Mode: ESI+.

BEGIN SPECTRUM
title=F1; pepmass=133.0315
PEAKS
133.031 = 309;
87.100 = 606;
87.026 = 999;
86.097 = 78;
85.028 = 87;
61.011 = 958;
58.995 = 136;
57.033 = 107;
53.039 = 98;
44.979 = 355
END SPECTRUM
C5H9O2S+; most likely C5H8O2S as [M+H]+. No structure assigned. tR 9.9 min. Collision energy 50.
Fragment ions: 44.979 CHS+ loss of C4H8O2 | 53.039 C4H5+ loss of CH4O2S | 57.033 C3H5O+ loss of C2H4OS | 58.995 C2H3S+ loss of C3H6O2 | 61.011 C2H5S+ loss of C3H4O2 | 85.028 C4H5O2+ loss of CH4S | 87.026 C4H7S+ loss of CH2O2 | 133.031 C5H9O2S+ (precursor)
Structure candidates for C5H8O2S [M+H]+, most likely first: 3-methylsulfanyloxolan-2-one, CSC1CCOC1=O: 0.19 | other: 0.81

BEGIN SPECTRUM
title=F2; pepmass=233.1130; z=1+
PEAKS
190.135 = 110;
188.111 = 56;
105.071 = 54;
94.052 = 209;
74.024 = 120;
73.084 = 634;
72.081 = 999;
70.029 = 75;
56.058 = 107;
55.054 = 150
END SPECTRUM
Ion formula probably C9H17N2O5+. tR 9.9 min. Collision energy 50.
Fragment ions: 55.054 C4H7+ loss of C5H10N2O5 | 70.029 C3H4NO+ loss of C6H13NO4 | 72.081 C4H10N+ loss of C5H7NO5 | 74.024 C2H4NO2+ loss of C7H13NO3 | 94.052 C5H6N2+• | 105.071 C8H9+ loss of CH8N2O5

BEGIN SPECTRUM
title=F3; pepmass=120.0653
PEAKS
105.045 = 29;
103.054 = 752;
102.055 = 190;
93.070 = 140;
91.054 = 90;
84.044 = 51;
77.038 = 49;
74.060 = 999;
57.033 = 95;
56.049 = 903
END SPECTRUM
[M+H]+ of C4H9NO3; best candidate, uncertain: threonine, CC(O)C(N)C(=O)O. Likely class: Carboxylic acids and derivatives. tR 10.0 min. Collision energy 50.
Fragment ions: 56.049 C3H6N+ loss of CH2O2 + H2O | 57.033 C3H5O+ loss of CH5NO2 | 74.060 C3H8NO+ loss of CH2O2 | 84.044 C4H6NO+ loss of 2 H2O | 102.055 C4H8NO2+ loss of H2O
Structure candidates for C4H9NO3 [M+H]+, most likely first: threonine, CC(O)C(N)C(=O)O: 0.59 | O=C(O)CNCCO: 0.07 | other: 0.34

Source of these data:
Source: Escherichia coli
Instrument: Thermo Orbitrap Exploris 240
Material: culture supernatant
Strain: clinical isolate
Treatment: untreated growth control
Time: 0 h
Study: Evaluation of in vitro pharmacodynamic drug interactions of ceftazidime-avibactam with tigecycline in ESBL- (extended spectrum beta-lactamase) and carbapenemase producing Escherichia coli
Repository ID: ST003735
